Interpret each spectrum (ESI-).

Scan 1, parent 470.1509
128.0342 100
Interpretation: Tentative composition C17H28NO14-. This scan alone may not settle the call. (p = 0.71). RT = 1.4 min Collision energy 40.
Possible structures for C17H29NO14 [M-H]- (probability): Glycan 6-Sialylgalactose, CC(=O)NC1C(O)CC(OCC2OC(O)C(O)C(O)C2O)(C(=O)O)OC1C(O)C(O)CO, p=0.17 | NC(CCC(=O)OCC1OC(OC2C(CO)OC(O)C(O)C2O)C(O)C(O)C1O)C(=O)O, p=0.04 | NC(CCC(=O)OCC1OC(OC2(CO)OC(CO)C(O)C2O)C(O)C(O)C1O)C(=O)O, p=0.03 | not listed, p=0.76
Assigned peaks: m/z 128.0342 C5H6NO3-

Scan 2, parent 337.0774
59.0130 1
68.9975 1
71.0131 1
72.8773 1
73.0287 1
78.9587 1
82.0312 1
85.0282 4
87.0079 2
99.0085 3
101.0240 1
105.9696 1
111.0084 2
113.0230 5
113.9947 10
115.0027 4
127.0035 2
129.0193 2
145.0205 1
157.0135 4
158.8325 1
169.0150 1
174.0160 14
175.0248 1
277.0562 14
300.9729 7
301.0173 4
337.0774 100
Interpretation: Mass differences fit C6H12O6 to 157.0135. RT = 1.4 min Collision energy 40.

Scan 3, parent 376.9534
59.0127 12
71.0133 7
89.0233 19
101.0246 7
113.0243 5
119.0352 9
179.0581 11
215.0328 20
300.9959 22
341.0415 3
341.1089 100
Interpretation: No confident match or formula. The spectrum may be mixed. RT = 1.4 min Collision energy 40.

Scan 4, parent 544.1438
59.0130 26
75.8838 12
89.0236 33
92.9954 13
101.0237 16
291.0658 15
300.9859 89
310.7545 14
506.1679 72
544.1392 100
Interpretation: Unassigned. RT = 1.4 min Collision energy 40.

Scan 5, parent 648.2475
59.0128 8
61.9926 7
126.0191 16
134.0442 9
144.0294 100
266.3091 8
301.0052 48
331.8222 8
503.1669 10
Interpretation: Candidate ion formulas, none certain: C32H42NO11S- (79% of fragment height). The spectrum may be mixed. RT = 1.4 min Collision energy 40.

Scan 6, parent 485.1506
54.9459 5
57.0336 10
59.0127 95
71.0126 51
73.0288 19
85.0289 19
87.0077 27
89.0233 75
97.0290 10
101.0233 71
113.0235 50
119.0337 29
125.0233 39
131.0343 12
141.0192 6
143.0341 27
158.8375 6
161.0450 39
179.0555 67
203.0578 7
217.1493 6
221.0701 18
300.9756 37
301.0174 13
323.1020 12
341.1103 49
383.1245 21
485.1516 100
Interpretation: Mass differences fit C12H20O10 to 161.0450. RT = 1.4 min Collision energy 40.

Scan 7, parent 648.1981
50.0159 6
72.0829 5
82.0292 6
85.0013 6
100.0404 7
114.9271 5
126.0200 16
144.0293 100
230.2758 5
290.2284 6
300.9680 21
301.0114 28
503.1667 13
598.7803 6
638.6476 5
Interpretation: Unknown. RT = 1.4 min Collision energy 40.

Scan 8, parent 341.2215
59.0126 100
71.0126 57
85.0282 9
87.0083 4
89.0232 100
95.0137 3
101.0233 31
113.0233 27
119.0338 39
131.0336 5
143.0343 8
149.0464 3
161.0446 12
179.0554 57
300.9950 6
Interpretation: Unassigned. The spectrum may be mixed. RT = 1.4 min Collision energy 40.

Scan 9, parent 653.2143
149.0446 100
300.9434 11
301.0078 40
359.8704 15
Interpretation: Tentative composition C23H41O21-. This ion alone may not settle the call. (p = 0.60). RT = 1.4 min Collision energy 40.
Assigned peaks: m/z 149.0446 C5H9O5-

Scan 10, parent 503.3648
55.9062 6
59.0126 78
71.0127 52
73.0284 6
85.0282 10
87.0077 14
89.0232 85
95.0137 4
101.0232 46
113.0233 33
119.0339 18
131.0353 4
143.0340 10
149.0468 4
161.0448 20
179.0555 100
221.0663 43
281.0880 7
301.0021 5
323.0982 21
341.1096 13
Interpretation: No annotation. The spectrum may be mixed. RT = 1.5 min Collision energy 40.

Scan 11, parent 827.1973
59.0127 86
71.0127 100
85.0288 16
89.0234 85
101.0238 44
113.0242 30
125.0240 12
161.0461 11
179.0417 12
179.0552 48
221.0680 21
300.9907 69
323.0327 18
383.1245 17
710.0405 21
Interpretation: No annotation. The spectrum may be mixed. RT = 1.5 min Collision energy 40.

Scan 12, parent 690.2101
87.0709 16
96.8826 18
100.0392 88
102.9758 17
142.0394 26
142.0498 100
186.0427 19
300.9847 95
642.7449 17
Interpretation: Unknown. RT = 1.5 min Collision energy 40.

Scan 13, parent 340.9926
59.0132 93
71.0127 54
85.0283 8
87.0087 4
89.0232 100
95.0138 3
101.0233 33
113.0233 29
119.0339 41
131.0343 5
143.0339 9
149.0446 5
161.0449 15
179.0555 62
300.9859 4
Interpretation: Not annotated. The spectrum may be mixed. RT = 1.5 min Collision energy 40.

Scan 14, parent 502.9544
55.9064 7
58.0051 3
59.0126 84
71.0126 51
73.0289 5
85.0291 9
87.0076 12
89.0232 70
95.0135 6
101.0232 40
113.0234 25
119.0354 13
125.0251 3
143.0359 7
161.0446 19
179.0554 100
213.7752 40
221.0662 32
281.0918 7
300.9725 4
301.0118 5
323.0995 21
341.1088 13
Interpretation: Unknown. The spectrum may be mixed. RT = 1.5 min Collision energy 40.

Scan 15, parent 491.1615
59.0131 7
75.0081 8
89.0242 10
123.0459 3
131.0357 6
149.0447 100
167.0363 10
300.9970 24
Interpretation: Tentative composition C17H31O16-. This scan alone may not settle the call. (p = 0.77). RT = 1.5 min Collision energy 40.
Assigned peaks: m/z 149.0447 C5H9O5- | m/z 89.0242 C3H5O3- | m/z 75.0081 C2H3O3- | m/z 59.0131 C2H3O2-

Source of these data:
Species: Triticum aestivum
MS platform: Thermo Q Exactive HF-X Orbitrap
This injection: material: grain; strain: Zhengmai 7698; method: negative polarity, C18; extract: 80% methanol; cultivar: ZM7698; sample source: wheat grains
Project: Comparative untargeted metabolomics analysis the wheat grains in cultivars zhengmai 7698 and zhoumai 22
